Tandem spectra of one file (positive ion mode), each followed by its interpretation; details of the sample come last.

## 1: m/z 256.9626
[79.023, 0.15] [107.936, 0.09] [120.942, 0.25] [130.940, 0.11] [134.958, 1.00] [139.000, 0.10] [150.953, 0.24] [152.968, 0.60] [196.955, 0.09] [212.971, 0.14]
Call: Likely inorganic or metal-containing ion. Estimated probability 0.80. Observed at 8.1 min.

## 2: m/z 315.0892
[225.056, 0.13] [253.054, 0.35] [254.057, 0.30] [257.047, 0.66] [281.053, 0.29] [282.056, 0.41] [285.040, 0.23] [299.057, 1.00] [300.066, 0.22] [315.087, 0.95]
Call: Likely 5,7-Dihydroxy-3,6-dimethoxyflavone, COc1c(O)cc2oc(-c3ccccc3)c(OC)c(=O)c2c1O or a close isomer (C17H14O6, [M+H]+). Likely class: Flavonoids. Estimated probability 0.74. Observed at 3.4 min.
Chance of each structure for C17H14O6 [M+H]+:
- 5,7-Dihydroxy-3,6-dimethoxyflavone, COc1c(O)cc2oc(-c3ccccc3)c(OC)c(=O)c2c1O (0.06)
- 5,6-Dihydroxy-3,7-dimethoxyflavone, COc1cc2oc(-c3ccccc3)c(OC)c(=O)c2c(O)c1O (0.05)
- Flavone + 2O + 2MeO, COc1c(-c2ccccc2)oc2c(OC)c(O)cc(O)c2c1=O (0.04)
- none of these (0.85)
Peak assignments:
- m/z 315.087 precursor
- m/z 299.057 C16H11O6+
- m/z 285.040 C15H9O6+
- m/z 257.047 C14H9O5+
- m/z 225.056 C14H9O3+

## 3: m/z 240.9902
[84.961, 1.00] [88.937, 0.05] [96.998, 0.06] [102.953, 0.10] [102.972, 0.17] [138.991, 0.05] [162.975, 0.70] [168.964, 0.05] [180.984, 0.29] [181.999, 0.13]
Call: Likely inorganic or metal-containing ion. Estimated probability 0.80. Observed at 7.9 min.

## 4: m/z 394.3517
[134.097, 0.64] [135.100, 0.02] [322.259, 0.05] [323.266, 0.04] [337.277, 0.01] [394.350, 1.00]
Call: [M+H]+ of C28H43N, probably DODPA, CC(C)(C)CC(C)(C)c1ccc(Nc2ccc(C(C)(C)CC(C)(C)C)cc2)cc1. Likely class: Benzene and substituted derivatives. Estimated probability 0.70. Observed at 5.6 min.
Chance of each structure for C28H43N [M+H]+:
- DODPA, CC(C)(C)CC(C)(C)c1ccc(Nc2ccc(C(C)(C)CC(C)(C)C)cc2)cc1 (0.70)
- CCCCCC(C)(C)c1ccc(Nc2ccc(C(C)(C)CCCCC)cc2)cc1 (0.12)
- CCC(C)(C)C(C)(C)c1ccc(Nc2ccc(C(C)(C)C(C)(C)CC)cc2)cc1 (0.04)
- none of these (0.14)
Peak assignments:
- m/z 394.350 precursor
- m/z 134.097 C9H12N+

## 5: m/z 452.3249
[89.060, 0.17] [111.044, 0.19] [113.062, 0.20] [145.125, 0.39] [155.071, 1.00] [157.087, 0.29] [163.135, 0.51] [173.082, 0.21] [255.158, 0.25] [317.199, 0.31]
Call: Tentatively Bis[2-(2-butoxyethoxy)ethyl] hexandioate, CCCCOCCOCCOC(=O)CCCCC(=O)OCCOCCOCCCC (C22H42O8, [M+NH4]+). Estimated probability 0.69. Observed at 3.9 min.
Chance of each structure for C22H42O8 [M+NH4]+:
- Bis[2-(2-butoxyethoxy)ethyl] hexandioate, CCCCOCCOCCOC(=O)CCCCC(=O)OCCOCCOCCCC (0.69)
- bis[2-[2-(2-methylpropoxy)ethoxy]ethyl] hexanedioate, CC(C)COCCOCCOC(=O)CCCCC(=O)OCCOCCOCC(C)C (0.07)
- bis[2-(2-butoxyethoxy)ethyl] 3-methylpentanedioate, CCCCOCCOCCOC(=O)CC(C)CC(=O)OCCOCCOCCCC (0.03)
- none of these (0.21)
Peak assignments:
- m/z 173.082 C8H13O4+
- m/z 163.135 C8H19O3+
- m/z 157.087 C8H13O3+
- m/z 155.071 C8H11O3+
- m/z 113.062 C6H9O2+
- m/z 111.044 C6H7O2+
- m/z 89.060 C4H9O2+

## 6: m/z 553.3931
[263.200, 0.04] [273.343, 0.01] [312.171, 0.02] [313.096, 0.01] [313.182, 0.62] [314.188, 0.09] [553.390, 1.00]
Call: Likely formula C30H58O5S ([M+Na]+, ion C30H58NaO5S+). Estimated probability 0.70. Observed at 5.8 min.
Chance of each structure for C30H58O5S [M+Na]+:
- Didodecyl 3,3'-sulphinylbispropionate, CCCCCCCCCCCCOC(=O)CC[S+]([O-])CCC(=O)OCCCCCCCCCCCC (0.37)
- none of these (0.63)

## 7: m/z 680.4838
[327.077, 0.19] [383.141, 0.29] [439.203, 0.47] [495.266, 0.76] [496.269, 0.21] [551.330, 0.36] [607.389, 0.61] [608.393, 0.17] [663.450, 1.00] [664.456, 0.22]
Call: [M+NH4]+ of C42H63O4P, probably Tris(2,4-di-tert-butylphenyl)phosphate, CC(C)(C)c1ccc(OP(=O)(Oc2ccc(C(C)(C)C)cc2C(C)(C)C)Oc2ccc(C(C)(C)C)cc2C(C)(C)C)c(C(C)(C)C)c1. Likely class: Organic phosphoric acids and derivatives. Estimated probability 0.84. Observed at 6.8 min.
Chance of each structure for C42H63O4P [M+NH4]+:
- Tris(2,4-di-tert-butylphenyl)phosphate, CC(C)(C)c1ccc(OP(=O)(Oc2ccc(C(C)(C)C)cc2C(C)(C)C)Oc2ccc(C(C)(C)C)cc2C(C)(C)C)c(C(C)(C)C)c1 (0.84)
- none of these (0.16)
Peak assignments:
- m/z 663.450 C42H64O4P+
- m/z 607.389 C38H56O4P+
- m/z 551.330 C34H48O4P+
- m/z 495.266 C30H40O4P+
- m/z 439.203 C26H32O4P+
- m/z 383.141 C22H24O4P+

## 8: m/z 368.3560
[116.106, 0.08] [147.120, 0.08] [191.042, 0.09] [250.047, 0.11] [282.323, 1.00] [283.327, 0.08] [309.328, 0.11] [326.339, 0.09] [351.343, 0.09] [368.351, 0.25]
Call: The ion is C23H46NO2+. This scan alone may not settle the call. Much of the strong signal is not assigned to this ion. Observed at 5.7 min.

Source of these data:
Acquired on: Maxis II HD Bruker q-TOF
Material: 2,4-dihydroxy-3,5,6-trimethylbenzoic acid
Run type: standard
Title: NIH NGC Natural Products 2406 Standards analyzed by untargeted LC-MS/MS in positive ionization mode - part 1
Tags: Natural Products, NIH, Standards, Spectral libraries, Pure compounds
